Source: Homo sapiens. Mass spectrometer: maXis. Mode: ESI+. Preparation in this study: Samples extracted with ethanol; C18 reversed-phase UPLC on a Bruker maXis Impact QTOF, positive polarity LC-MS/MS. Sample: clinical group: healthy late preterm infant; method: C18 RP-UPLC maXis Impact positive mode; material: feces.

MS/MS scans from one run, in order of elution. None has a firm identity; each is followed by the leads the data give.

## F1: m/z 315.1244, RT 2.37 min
* Mz 102.093 Int 0.10
* Mz 105.035 Int 0.41 C7H5O+
* Mz 106.038 Int 0.03
* Mz 123.117 Int 0.04
* Mz 149.061 Int 1.00 C9H9O2+
* Mz 150.065 Int 0.10
* Mz 259.116 Int 0.07
Call: [M+H]+ of C18H18O5; probably Diethylene glycol dibenzoate, O=C(OCCOCCOC(=O)c1ccccc1)c1ccccc1 or a near isomer. (p = 0.89).
Chance of each structure for C18H18O5 [M+H]+: Diethylene glycol dibenzoate, O=C(OCCOCCOC(=O)c1ccccc1)c1ccccc1 (48%); not listed (52%)

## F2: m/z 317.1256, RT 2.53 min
* Mz 85.030 Int 0.03
* Mz 105.035 Int 0.39 C7H5O+
* Mz 106.037 Int 0.03
* Mz 139.078 Int 0.03
* Mz 149.061 Int 1.00 C9H9O2+
* Mz 150.064 Int 0.10
* Mz 157.087 Int 0.02
* Mz 166.062 Int 0.03
* Mz 167.071 Int 0.07 C9H11O3+
* Mz 170.058 Int 0.02
* Mz 178.064 Int 0.07
* Mz 179.036 Int 0.03
* Mz 181.087 Int 0.02
* Mz 182.059 Int 0.15
* Mz 183.065 Int 0.03
* Mz 194.059 Int 0.13
* Mz 197.082 Int 0.13 C10H13O4+
* Mz 209.082 Int 0.05 C11H13O4+
Call: Best ion formula, uncertain: C14H21O8+. A better scan would help confirm this. (p = 0.69)

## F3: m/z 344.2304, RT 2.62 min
* Mz 87.045 Int 0.05 C4H7O2+
* Mz 89.062 Int 1.00 C4H9O2+ (piece *CCOCCO)
* Mz 90.065 Int 0.04
* Mz 105.035 Int 0.56 C7H5O+
* Mz 106.039 Int 0.04
* Mz 107.072 Int 0.05 C4H11O3+ (piece *OCCOCCO)
* Mz 133.087 Int 0.89 C6H13O3+ (piece *CCOCCOCCO)
* Mz 134.088 Int 0.05
* Mz 163.077 Int 0.48 C10H11O2+
* Mz 164.080 Int 0.06
* Mz 177.113 Int 0.23 C8H17O4+ (piece *CCOCCOCCOCCO)
* Mz 195.123 Int 0.03
* Mz 201.126 Int 0.04
* Mz 239.148 Int 0.04
* Mz 246.043 Int 0.03
* Mz 258.045 Int 0.03
* Mz 283.177 Int 0.04 C12H27O7+ (piece *OCCOCCOCCOCCOCCOCCO)
* Mz 327.203 Int 0.10 C14H31O8+ (NH3 lost)
Call: [M+NH4]+ of C14H30O8, probably heptaethylene glycol, OCCOCCOCCOCCOCCOCCOCCO. Class: Organooxygen compounds. (p = 0.87).
Chance of each structure for C14H30O8 [M+NH4]+: heptaethylene glycol, OCCOCCOCCOCCOCCOCCOCCO (87%); not listed (13%)

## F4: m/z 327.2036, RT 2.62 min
* Mz 70.067 Int 0.08
* Mz 72.083 Int 0.10
* Mz 84.046 Int 0.09
* Mz 84.083 Int 0.06
* Mz 89.061 Int 1.00 C4H9O2+ (piece *CCOCCO)
* Mz 90.065 Int 0.06
* Mz 99.045 Int 0.04 C5H7O2+
* Mz 116.072 Int 0.46
* Mz 117.074 Int 0.04
* Mz 133.086 Int 0.29 C6H13O3+ (piece *CCOCCOCCO)
* Mz 134.095 Int 0.05
* Mz 149.060 Int 0.07 C9H9O2+
* Mz 155.116 Int 0.05
* Mz 177.114 Int 0.14 C8H17O4+ (piece *CCOCCOCCOCCO)
* Mz 183.113 Int 0.36
* Mz 184.117 Int 0.11
* Mz 221.131 Int 0.04
* Mz 327.202 Int 0.07 C14H31O8+ precursor
Call: [M+H]+ of C14H30O8, probably heptaethylene glycol, OCCOCCOCCOCCOCCOCCOCCO. (p = 0.89).
Chance of each structure for C14H30O8 [M+H]+: heptaethylene glycol, OCCOCCOCCOCCOCCOCCOCCO (89%); not listed (11%)

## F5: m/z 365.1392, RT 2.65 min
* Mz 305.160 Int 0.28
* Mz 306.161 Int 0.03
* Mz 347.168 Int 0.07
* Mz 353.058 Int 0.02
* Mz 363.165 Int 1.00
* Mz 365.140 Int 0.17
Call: Best ion formula, uncertain: C20H22NaO5+. This ion alone may not settle the call. Much of the strong signal is not assigned to this ion.

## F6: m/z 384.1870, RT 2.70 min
* Mz 131.087 Int 0.12 C10H11+
* Mz 133.102 Int 0.12 C10H13+
* Mz 143.086 Int 0.25 C11H11+
* Mz 145.102 Int 0.18 C11H13+
* Mz 157.103 Int 0.27
* Mz 197.134 Int 0.22 C15H17+
* Mz 199.149 Int 1.00 C15H19+
* Mz 200.152 Int 0.13
* Mz 213.166 Int 0.33
* Mz 225.165 Int 0.20 C17H21+
* Mz 251.181 Int 0.59 C16H27S+
* Mz 252.185 Int 0.12
* Mz 268.208 Int 0.33 C16H30NS+
* Mz 269.193 Int 0.40 C16H29OS+
* Mz 286.219 Int 0.69 C19H28NO+ (H2O4S lost)
* Mz 287.222 Int 0.15
* Mz 304.230 Int 0.19 C19H30NO2+ (SO3 lost)
* Mz 384.188 Int 0.63 C19H30NO5S+ precursor
Call: Likely formula C19H29NO5S ([M+H]+, ion C19H30NO5S+). Class: Steroids and steroid derivatives. (p = 0.87)

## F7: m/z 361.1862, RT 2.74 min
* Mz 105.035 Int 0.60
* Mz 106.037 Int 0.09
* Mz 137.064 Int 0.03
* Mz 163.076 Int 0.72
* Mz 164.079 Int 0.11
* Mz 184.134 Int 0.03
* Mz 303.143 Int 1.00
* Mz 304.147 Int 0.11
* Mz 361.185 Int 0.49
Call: Best ion formula, uncertain: C20H26NO5+. What was isolated is the M+1 isotope of that ion. (p = 0.58)

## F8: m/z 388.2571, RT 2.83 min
* Mz 87.046 Int 0.03
* Mz 89.061 Int 1.00 C4H9O2+ (piece *CCOCCO)
* Mz 90.065 Int 0.05
* Mz 107.071 Int 0.04
* Mz 131.071 Int 0.02
* Mz 133.087 Int 0.98 C6H13O3+ (piece *CCOCCOCCO)
* Mz 134.092 Int 0.05
* Mz 177.114 Int 0.28 C8H17O4+ (piece *CCOCCOCCOCCO)
* Mz 221.141 Int 0.04
* Mz 283.178 Int 0.03
* Mz 327.203 Int 0.04 C14H31O8+ (piece *OCCOCCOCCOCCOCCOCCOCCO)
* Mz 371.231 Int 0.13 C16H35O9+ (NH3 lost)
Call: [M+NH4]+ of C16H34O9, probably Octaethylene glycol, OCCOCCOCCOCCOCCOCCOCCOCCO. Class: Organooxygen compounds. (p = 0.89).
Chance of each structure for C16H34O9 [M+NH4]+: Octaethylene glycol, OCCOCCOCCOCCOCCOCCOCCOCCO (89%); not listed (11%)

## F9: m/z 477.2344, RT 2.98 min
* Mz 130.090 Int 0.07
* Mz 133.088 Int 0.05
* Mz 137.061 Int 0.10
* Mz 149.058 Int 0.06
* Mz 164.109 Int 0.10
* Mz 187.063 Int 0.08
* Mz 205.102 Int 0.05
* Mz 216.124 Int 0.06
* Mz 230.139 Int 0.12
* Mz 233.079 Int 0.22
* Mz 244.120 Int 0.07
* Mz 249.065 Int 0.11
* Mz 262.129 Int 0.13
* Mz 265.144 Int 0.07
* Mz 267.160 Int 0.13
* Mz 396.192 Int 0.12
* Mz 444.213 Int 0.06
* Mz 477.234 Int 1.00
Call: Best ion formula, uncertain: C20H38NaO11+. This ion alone may not settle the call.

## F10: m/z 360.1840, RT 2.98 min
* Mz 86.097 Int 0.04
* Mz 105.035 Int 0.61 C7H5O+
* Mz 106.041 Int 0.04
* Mz 116.074 Int 0.04
* Mz 141.102 Int 0.06
* Mz 155.120 Int 0.03
* Mz 156.088 Int 0.03
* Mz 156.103 Int 0.03
* Mz 159.089 Int 0.03
* Mz 162.059 Int 0.03
* Mz 163.077 Int 1.00 C10H11O2+
* Mz 163.113 Int 0.03
* Mz 164.080 Int 0.08
* Mz 193.052 Int 0.03
* Mz 201.124 Int 0.13
* Mz 202.127 Int 0.03
* Mz 249.067 Int 0.04
Call: [M+NH4]+ of C20H22O5; a weak lead is Di(propylene glycol) dibenzoate, CC(COCC(C)OC(=O)c1ccccc1)OC(=O)c1ccccc1 or something close to it. (p = 0.57).
Chance of each structure for C20H22O5 [M+NH4]+: Di(propylene glycol) dibenzoate, CC(COCC(C)OC(=O)c1ccccc1)OC(=O)c1ccccc1 (28%); 2-(2-benzoyloxypropoxy)propyl benzoate, CC(COC(=O)c1ccccc1)OCC(C)OC(=O)c1ccccc1 (13%); 3-(3-benzoyloxypropoxy)propyl benzoate, O=C(OCCCOCCCOC(=O)c1ccccc1)c1ccccc1 (9%); 2-(1-benzoyloxypropan-2-yloxy)propyl benzoate, CC(COC(=O)c1ccccc1)OC(C)COC(=O)c1ccccc1 (8%); not listed (42%)

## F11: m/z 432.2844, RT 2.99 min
* Mz 87.045 Int 0.07 C4H7O2+
* Mz 89.061 Int 1.00 C4H9O2+ (piece *CCOCCO)
* Mz 90.065 Int 0.04
* Mz 107.070 Int 0.02
* Mz 131.071 Int 0.03
* Mz 133.087 Int 0.96 C6H13O3+ (piece *CCOCCOCCO)
* Mz 134.091 Int 0.06
* Mz 177.114 Int 0.36 C8H17O4+ (piece *CCOCCOCCOCCO)
* Mz 178.118 Int 0.02
* Mz 221.140 Int 0.04 C10H21O5+ (piece *CCOCCOCCOCCOCCO)
* Mz 283.176 Int 0.02
* Mz 327.206 Int 0.02
* Mz 371.230 Int 0.03
* Mz 415.258 Int 0.13 C18H39O10+ (NH3 lost)
* Mz 416.261 Int 0.03
Call: [M+NH4]+ of C18H38O10, probably Nonaethylene glycol, OCCOCCOCCOCCOCCOCCOCCOCCOCCO. Class: Organooxygen compounds. (p = 0.88).
Chance of each structure for C18H38O10 [M+NH4]+: Nonaethylene glycol, OCCOCCOCCOCCOCCOCCOCCOCCOCCO (88%); not listed (12%)

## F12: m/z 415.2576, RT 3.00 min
* Mz 87.045 Int 0.04 C4H7O2+
* Mz 89.062 Int 1.00 C4H9O2+ (piece *CCOCCO)
* Mz 90.065 Int 0.08
* Mz 99.046 Int 0.13 C5H7O2+
* Mz 107.073 Int 0.05
* Mz 123.117 Int 0.13 C9H15+
* Mz 133.087 Int 0.89 C6H13O3+ (piece *CCOCCOCCO)
* Mz 134.092 Int 0.05
* Mz 145.051 Int 0.19 C6H9O4+
* Mz 159.068 Int 0.13
* Mz 162.078 Int 0.09
* Mz 177.113 Int 0.19 C8H17O4+ (piece *CCOCCOCCOCCO)
* Mz 202.108 Int 0.62
* Mz 207.100 Int 0.05
* Mz 216.126 Int 0.26
* Mz 228.124 Int 0.05
* Mz 231.055 Int 0.06
* Mz 233.081 Int 0.05
Call: [M+H]+ of C18H38O10, probably Nonaethylene glycol, OCCOCCOCCOCCOCCOCCOCCOCCOCCO. Class: Organooxygen compounds. (p = 0.84).
Chance of each structure for C18H38O10 [M+H]+: Nonaethylene glycol, OCCOCCOCCOCCOCCOCCOCCOCCOCCO (84%); not listed (16%)

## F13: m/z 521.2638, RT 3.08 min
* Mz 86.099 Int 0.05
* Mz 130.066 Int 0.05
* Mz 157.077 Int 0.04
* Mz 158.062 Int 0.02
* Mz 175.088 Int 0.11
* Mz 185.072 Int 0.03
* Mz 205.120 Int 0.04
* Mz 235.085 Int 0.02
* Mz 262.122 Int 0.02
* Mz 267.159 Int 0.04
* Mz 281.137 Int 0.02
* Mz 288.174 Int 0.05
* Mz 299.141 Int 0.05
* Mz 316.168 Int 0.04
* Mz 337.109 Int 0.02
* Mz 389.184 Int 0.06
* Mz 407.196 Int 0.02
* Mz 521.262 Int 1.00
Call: Best ion formula, uncertain: C22H42NaO12+. This ion alone may not settle the call.

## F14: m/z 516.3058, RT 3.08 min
* Mz 86.098 Int 0.45 C5H12N+
* Mz 87.046 Int 0.50 C4H7O2+
* Mz 89.061 Int 0.57 C4H9O2+
* Mz 111.045 Int 0.38 C6H7O2+
* Mz 130.066 Int 0.85 C9H8N+
* Mz 133.088 Int 0.93 C6H13O3+
* Mz 155.071 Int 0.45 C8H11O3+
* Mz 157.077 Int 0.45
* Mz 175.088 Int 1.00
* Mz 205.120 Int 0.30
* Mz 235.088 Int 0.81
* Mz 288.171 Int 0.44
* Mz 299.143 Int 0.55
* Mz 316.170 Int 0.56
* Mz 359.177 Int 0.33
* Mz 389.185 Int 0.61
* Mz 416.260 Int 0.44
* Mz 499.280 Int 0.51 C22H43O12+ (NH3 lost)
Call: Best ion formula, uncertain: C22H46NO12+. A better scan would help confirm this. (p = 0.74)

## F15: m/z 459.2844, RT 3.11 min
* Mz 87.046 Int 0.08 C4H7O2+
* Mz 89.061 Int 1.00 C4H9O2+ (piece *CCOCCO)
* Mz 90.065 Int 0.05
* Mz 107.071 Int 0.05 C4H11O3+ (piece *OCCOCCO)
* Mz 117.092 Int 0.03
* Mz 123.116 Int 0.02
* Mz 131.071 Int 0.03
* Mz 133.088 Int 0.97 C6H13O3+ (piece *CCOCCOCCO)
* Mz 134.090 Int 0.09
* Mz 177.114 Int 0.28 C8H17O4+ (piece *CCOCCOCCOCCO)
* Mz 178.116 Int 0.03
* Mz 189.077 Int 0.03
* Mz 246.136 Int 0.09
* Mz 249.117 Int 0.03
* Mz 459.284 Int 0.03 C20H43O11+ precursor
Call: [M+H]+ of C20H42O11, probably decaethylene glycol, OCCOCCOCCOCCOCCOCCOCCOCCOCCOCCO. Class: Organooxygen compounds. (p = 0.86).
Chance of each structure for C20H42O11 [M+H]+: decaethylene glycol, OCCOCCOCCOCCOCCOCCOCCOCCOCCOCCO (86%); not listed (14%)

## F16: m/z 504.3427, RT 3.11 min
* Mz 87.046 Int 0.05 C4H7O2+
* Mz 89.061 Int 0.44 C4H9O2+
* Mz 90.065 Int 0.05
* Mz 133.087 Int 1.00 C6H13O3+
* Mz 134.091 Int 0.07
* Mz 151.040 Int 0.07 C8H7O3+
* Mz 177.114 Int 0.50 C8H17O4+
* Mz 221.140 Int 0.12 C10H21O5+
* Mz 230.143 Int 0.06
* Mz 309.192 Int 0.05
* Mz 317.141 Int 0.05
* Mz 337.108 Int 0.07
* Mz 371.231 Int 0.04 C16H35O9+
* Mz 415.258 Int 0.05
* Mz 459.283 Int 0.31 C20H43O11+ (C2H7N lost)
* Mz 460.290 Int 0.15
* Mz 461.293 Int 0.05
* Mz 504.342 Int 0.26 C22H50NO11+ precursor
Call: Tentatively CCOCCOCCOCCOCCOCCOCCOCCOCCOCCOCCO (C22H46O11, [M+NH4]+). A better scan would help confirm this. (p = 0.57).
Chance of each structure for C22H46O11 [M+NH4]+: CCOCCOCCOCCOCCOCCOCCOCCOCCOCCOCCO (57%); OCCOCCOCCOCCOCCCCOCCOCCOCCOCCOCCO (3%); not listed (40%)

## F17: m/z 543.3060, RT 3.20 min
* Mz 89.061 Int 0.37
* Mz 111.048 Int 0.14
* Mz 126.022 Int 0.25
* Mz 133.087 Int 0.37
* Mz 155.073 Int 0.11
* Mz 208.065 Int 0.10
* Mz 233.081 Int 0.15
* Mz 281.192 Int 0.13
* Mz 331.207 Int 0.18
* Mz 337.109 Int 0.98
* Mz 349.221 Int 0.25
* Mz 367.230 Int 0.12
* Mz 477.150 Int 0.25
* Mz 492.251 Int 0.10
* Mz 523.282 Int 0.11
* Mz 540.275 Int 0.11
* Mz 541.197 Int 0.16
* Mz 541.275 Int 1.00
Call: Best ion formula, uncertain: C24H47O13+. A better scan would help confirm this. Much of the strong signal is not assigned to this ion.

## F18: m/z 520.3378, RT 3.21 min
* Mz 87.046 Int 0.05 C4H7O2+
* Mz 89.062 Int 0.69 C4H9O2+ (piece *CCOCCO)
* Mz 90.065 Int 0.04
* Mz 131.071 Int 0.03
* Mz 133.087 Int 1.00 C6H13O3+ (piece *CCOCCOCCO)
* Mz 134.091 Int 0.07
* Mz 175.098 Int 0.03
* Mz 177.114 Int 0.39 C8H17O4+ (piece *CCOCCOCCOCCO)
* Mz 178.118 Int 0.02
* Mz 221.140 Int 0.07 C10H21O5+ (piece *CCOCCOCCOCCOCCO)
* Mz 265.167 Int 0.03
* Mz 309.194 Int 0.02
* Mz 503.312 Int 0.18 C22H47O12+ (NH3 lost)
* Mz 504.314 Int 0.05
Call: [M+NH4]+ of C22H46O12, probably undecaethylene glycol, OCCOCCOCCOCCOCCOCCOCCOCCOCCOCCOCCO. (p = 0.85).
Chance of each structure for C22H46O12 [M+NH4]+: undecaethylene glycol, OCCOCCOCCOCCOCCOCCOCCOCCOCCOCCOCCO (85%); not listed (15%)

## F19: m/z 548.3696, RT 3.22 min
* Mz 89.061 Int 0.36 C4H9O2+
* Mz 126.024 Int 0.06
* Mz 133.087 Int 0.50 C6H13O3+
* Mz 177.114 Int 0.26 C8H17O4+
* Mz 221.142 Int 0.06
* Mz 233.080 Int 0.15 C13H13O4+
* Mz 333.223 Int 0.04
* Mz 337.108 Int 1.00
* Mz 338.113 Int 0.18
* Mz 339.114 Int 0.05
* Mz 349.222 Int 0.06
* Mz 367.230 Int 0.05
* Mz 401.158 Int 0.04
* Mz 476.252 Int 0.06
* Mz 492.241 Int 0.04
* Mz 503.310 Int 0.24 C22H47O12+ (C2H7N lost)
* Mz 504.313 Int 0.06
* Mz 548.368 Int 0.26 C24H54NO12+ precursor
Call: Likely formula C24H50O12 ([M+NH4]+, ion C24H54NO12+). Class: Organooxygen compounds. A better scan would help confirm this. (p = 0.73).
Chance of each structure for C24H50O12 [M+NH4]+: CCOCCOCCOCCOCCOCCOCCOCCOCCOCCOCCOCCO (in silico) (11%); not listed (89%)

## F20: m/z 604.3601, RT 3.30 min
* Mz 87.046 Int 0.26 C4H7O2+
* Mz 89.061 Int 0.46 C4H9O2+
* Mz 99.047 Int 0.29
* Mz 111.044 Int 0.15 C6H7O2+
* Mz 125.061 Int 0.12 C7H9O2+
* Mz 131.070 Int 0.15 C6H11O3+
* Mz 133.087 Int 1.00 C6H13O3+
* Mz 137.061 Int 0.14 C8H9O2+
* Mz 155.072 Int 0.49 C8H11O3+
* Mz 173.082 Int 0.16 C8H13O4+
* Mz 177.114 Int 0.36 C8H17O4+
* Mz 243.125 Int 0.12 C12H19O5+
* Mz 287.152 Int 0.12 C14H23O6+
* Mz 293.143 Int 0.26
* Mz 337.114 Int 0.12
* Mz 365.139 Int 0.21
* Mz 587.333 Int 0.47 C26H51O14+ (NH3 lost)
* Mz 588.331 Int 0.12 C25H50NO14+ (CH4 lost)
Call: Ion formula C26H54NO14+; adduct and structure open. A better scan would help confirm this. (p = 0.94)

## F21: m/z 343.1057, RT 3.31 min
* Mz 85.030 Int 0.03
* Mz 95.052 Int 0.03
* Mz 95.086 Int 0.02
* Mz 97.030 Int 0.02
* Mz 105.035 Int 0.51 C7H5O+
* Mz 106.039 Int 0.04
* Mz 130.125 Int 0.03
* Mz 140.049 Int 0.11
* Mz 153.057 Int 0.07 C8H9O3+
* Mz 155.073 Int 0.03
* Mz 163.078 Int 0.47 C10H11O2+
* Mz 164.077 Int 0.04
* Mz 171.067 Int 0.04
* Mz 181.051 Int 1.00 C9H9O4+
* Mz 182.054 Int 0.10
* Mz 239.129 Int 0.03
* Mz 341.196 Int 0.02
Call: [M+H-H2O]+ of C15H20O10; a weak lead is COc1cc(C(=O)OCC2OC(O)C(O)C(O)C2O)cc(OC)c1O or something close to it. (p = 0.51).
Chance of each structure for C15H20O10 [M+H-H2O]+: COc1cc(C(=O)OCC2OC(O)C(O)C(O)C2O)cc(OC)c1O (30%); Benzoic acid + 1O, 2MeO, O-Hex, COc1cc(C(=O)OC2OC(CO)C(O)C(O)C2O)cc(OC)c1O (8%); COc1cc(C(=O)OC2C(O)OC(CO)C(O)C2O)cc(OC)c1O (5%); COc1cc(C(=O)OC2C(O)C(O)OC(CO)C2O)cc(OC)c1O (in silico) (4%); not listed (53%)

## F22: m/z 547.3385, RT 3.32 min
* Mz 87.046 Int 0.07 C4H7O2+
* Mz 89.061 Int 0.83 C4H9O2+
* Mz 90.065 Int 0.05
* Mz 126.024 Int 0.08
* Mz 131.071 Int 0.05 C6H11O3+
* Mz 133.087 Int 1.00 C6H13O3+
* Mz 134.090 Int 0.08
* Mz 177.114 Int 0.35 C8H17O4+
* Mz 221.140 Int 0.05 C10H21O5+
* Mz 233.080 Int 0.08 C13H13O4+
* Mz 267.160 Int 0.05 C15H23O4+
* Mz 285.138 Int 0.05 C14H21O6+
* Mz 315.215 Int 0.05
* Mz 333.227 Int 0.08
* Mz 337.108 Int 0.43
* Mz 338.113 Int 0.09
* Mz 458.242 Int 0.05
* Mz 476.249 Int 0.06
Call: Tentatively dodecaethylene glycol, OCCOCCOCCOCCOCCOCCOCCOCCOCCOCCOCCOCCO (C24H50O13, [M+H]+). A better scan would help confirm this. (p = 0.53).
Chance of each structure for C24H50O13 [M+H]+: dodecaethylene glycol, OCCOCCOCCOCCOCCOCCOCCOCCOCCOCCOCCOCCO (53%); not listed (47%)

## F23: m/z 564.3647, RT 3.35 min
* Mz 87.046 Int 0.10 C4H7O2+
* Mz 89.062 Int 0.62 C4H9O2+
* Mz 103.040 Int 0.29 C4H7O3+
* Mz 131.072 Int 0.07 C6H11O3+
* Mz 133.087 Int 1.00 C6H13O3+
* Mz 134.091 Int 0.06
* Mz 147.068 Int 0.04
* Mz 175.089 Int 0.05
* Mz 177.114 Int 0.31 C8H17O4+
* Mz 181.052 Int 0.04
* Mz 221.138 Int 0.05 C10H21O5+
* Mz 267.160 Int 0.15 C15H23O4+
* Mz 268.167 Int 0.04
* Mz 337.109 Int 0.13
* Mz 486.286 Int 0.04
* Mz 547.337 Int 0.15 C24H51O13+ (NH3 lost)
* Mz 548.342 Int 0.04
* Mz 564.365 Int 0.04 C24H54NO13+ precursor
Call: [M+NH4]+ of C24H50O13; a weak lead is dodecaethylene glycol, OCCOCCOCCOCCOCCOCCOCCOCCOCCOCCOCCOCCO or something close to it. A better scan would help confirm this. (p = 0.59).
Chance of each structure for C24H50O13 [M+NH4]+: dodecaethylene glycol, OCCOCCOCCOCCOCCOCCOCCOCCOCCOCCOCCOCCO (38%); not listed (62%)

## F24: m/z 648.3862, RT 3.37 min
* Mz 87.046 Int 0.16 C4H7O2+
* Mz 89.062 Int 0.55 C4H9O2+
* Mz 99.046 Int 0.19 C5H7O2+
* Mz 111.045 Int 0.22 C6H7O2+
* Mz 129.056 Int 0.10 C6H9O3+
* Mz 131.072 Int 0.10 C6H11O3+
* Mz 133.087 Int 1.00 C6H13O3+
* Mz 149.061 Int 0.13 C9H9O2+
* Mz 155.072 Int 0.37 C8H11O3+
* Mz 173.082 Int 0.13 C8H13O4+
* Mz 177.114 Int 0.38 C8H17O4+
* Mz 181.051 Int 0.17 C9H9O4+
* Mz 287.151 Int 0.09 C14H23O6+
* Mz 337.108 Int 0.93 C20H17O5+
* Mz 338.110 Int 0.13
* Mz 349.189 Int 0.09 C16H29O8+
* Mz 631.361 Int 0.47 C28H55O15+ (NH3 lost)
* Mz 632.364 Int 0.11
Call: Likely formula C28H54O15 ([M+NH4]+, ion C28H58NO15+). (p = 0.74).
Chance of each structure for C28H54O15 [M+NH4]+: O=C(O)CCCCC(=O)OCCOCCOCCOCCOCCOCCOCCOCCOCCOCCOCCO (4%); OCCOCCOCCOCCOCCOCCOC1COC2C(OCCOCCOCCOCCOCCO)COC12 (in silico) (3%); O=C(CCCCC(=O)OCCOCCOCCOCCOCCOCCO)OCCOCCOCCOCCOCCO (in silico) (3%); not listed (90%)

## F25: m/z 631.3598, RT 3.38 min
* Mz 87.046 Int 0.19
* Mz 89.062 Int 0.55 C4H9O2+
* Mz 99.045 Int 0.14 C5H7O2+
* Mz 111.046 Int 0.17 C6H7O2+
* Mz 125.061 Int 0.07 C7H9O2+
* Mz 131.071 Int 0.09 C6H11O3+
* Mz 133.087 Int 0.78 C6H13O3+
* Mz 134.089 Int 0.07
* Mz 155.071 Int 0.33 C8H11O3+
* Mz 173.081 Int 0.08 C8H13O4+
* Mz 177.113 Int 0.30 C8H17O4+
* Mz 181.052 Int 0.09 C9H9O4+
* Mz 199.098 Int 0.06 C10H15O4+
* Mz 243.124 Int 0.08 C12H19O5+
* Mz 261.135 Int 0.05 C12H21O6+
* Mz 287.154 Int 0.07
* Mz 393.214 Int 0.06 C18H33O9+
* Mz 629.322 Int 1.00
Call: Best ion formula, uncertain: C28H55O15+. A better scan would help confirm this. (p = 0.71)
